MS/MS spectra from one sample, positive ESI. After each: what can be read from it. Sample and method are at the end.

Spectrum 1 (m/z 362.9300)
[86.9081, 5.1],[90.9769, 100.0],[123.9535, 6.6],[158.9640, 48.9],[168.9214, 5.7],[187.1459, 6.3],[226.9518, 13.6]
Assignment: Likely salt cluster ion: C2H9O10SNa6+. Confidence 0.97. Retention 6.9 min.

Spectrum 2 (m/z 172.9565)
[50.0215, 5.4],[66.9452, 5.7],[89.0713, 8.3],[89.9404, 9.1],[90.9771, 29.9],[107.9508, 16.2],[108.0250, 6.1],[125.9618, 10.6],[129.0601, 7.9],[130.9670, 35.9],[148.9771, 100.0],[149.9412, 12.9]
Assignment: Likely inorganic or metal-containing ion. Confidence 0.80. Retention 7.5 min.

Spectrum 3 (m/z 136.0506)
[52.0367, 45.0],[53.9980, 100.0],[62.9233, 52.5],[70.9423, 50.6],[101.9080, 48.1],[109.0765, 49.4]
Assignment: Best ion formula, uncertain: C6H6N3O+. Retention 7.9 min.

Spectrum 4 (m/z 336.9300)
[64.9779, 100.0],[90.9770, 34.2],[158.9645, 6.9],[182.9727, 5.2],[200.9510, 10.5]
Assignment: Likely inorganic or metal-containing ion. Confidence 0.80. Retention 8.1 min.

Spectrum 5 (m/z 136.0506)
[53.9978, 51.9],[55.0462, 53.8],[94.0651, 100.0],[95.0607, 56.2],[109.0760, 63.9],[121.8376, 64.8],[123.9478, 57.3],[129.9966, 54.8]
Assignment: Best ion formula, uncertain: C6H6N3O+. A better scan would help confirm this. Retention 8.5 min.

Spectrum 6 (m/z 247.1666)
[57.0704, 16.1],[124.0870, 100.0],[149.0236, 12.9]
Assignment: Ion formula C12H19N6+; adduct and structure open. A better scan would help confirm this. Confidence 0.95. Retention 8.6 min.
Peaks:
- 57.0704 = C4H9+ (C8H10N6 lost)
- 124.0870 = C6H10N3+ (C6H9N3 lost)

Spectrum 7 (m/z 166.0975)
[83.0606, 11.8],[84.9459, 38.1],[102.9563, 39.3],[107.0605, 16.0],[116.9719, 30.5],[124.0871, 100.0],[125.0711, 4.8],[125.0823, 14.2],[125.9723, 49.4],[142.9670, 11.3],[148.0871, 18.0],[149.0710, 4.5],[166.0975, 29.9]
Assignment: C8H12N3O+; most likely C8H11N3O as [M+H]+. No structure assigned. Retention 9.2 min.

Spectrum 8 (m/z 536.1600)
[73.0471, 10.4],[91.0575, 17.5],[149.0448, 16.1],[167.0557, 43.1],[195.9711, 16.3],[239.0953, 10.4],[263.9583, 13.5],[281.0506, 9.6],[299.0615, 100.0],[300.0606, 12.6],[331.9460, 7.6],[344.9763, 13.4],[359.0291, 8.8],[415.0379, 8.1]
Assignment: Likely siloxane background ion. Confidence 0.95. Retention 10.0 min.

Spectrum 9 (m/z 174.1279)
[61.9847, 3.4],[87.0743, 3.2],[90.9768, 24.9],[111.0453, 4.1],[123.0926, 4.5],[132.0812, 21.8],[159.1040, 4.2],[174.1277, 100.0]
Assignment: Best ion formula, uncertain: C12H16N+. Retention 10.5 min.

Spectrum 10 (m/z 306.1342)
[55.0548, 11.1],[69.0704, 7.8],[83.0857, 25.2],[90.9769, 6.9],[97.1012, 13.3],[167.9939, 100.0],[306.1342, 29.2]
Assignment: Best ion formula, uncertain: C17H24NS2+. Confidence 0.51. Retention 11.8 min.
Peaks:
- 55.0548 = C4H7+
- 69.0704 = C5H9+
- 83.0857 = C6H11+
- 97.1012 = C7H13+
- 167.9939 = C7H6NS2+ (C10H18 lost)
- 306.1342 = C17H24NS2+ (precursor)

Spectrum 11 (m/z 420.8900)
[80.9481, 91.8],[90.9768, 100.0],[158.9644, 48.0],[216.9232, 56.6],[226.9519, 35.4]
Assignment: Likely inorganic or metal-containing ion. Confidence 0.80. Retention 11.8 min.

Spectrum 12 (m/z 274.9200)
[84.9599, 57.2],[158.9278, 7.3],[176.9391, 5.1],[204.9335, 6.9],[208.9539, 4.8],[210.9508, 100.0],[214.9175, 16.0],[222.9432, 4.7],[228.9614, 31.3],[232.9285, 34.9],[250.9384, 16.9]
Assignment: Likely inorganic or metal-containing ion. Confidence 0.80. Retention 12.1 min.

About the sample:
Mass spectrometer: Q Exactive
Run type: blank
Data set: ONR Primary - Rat - fecal
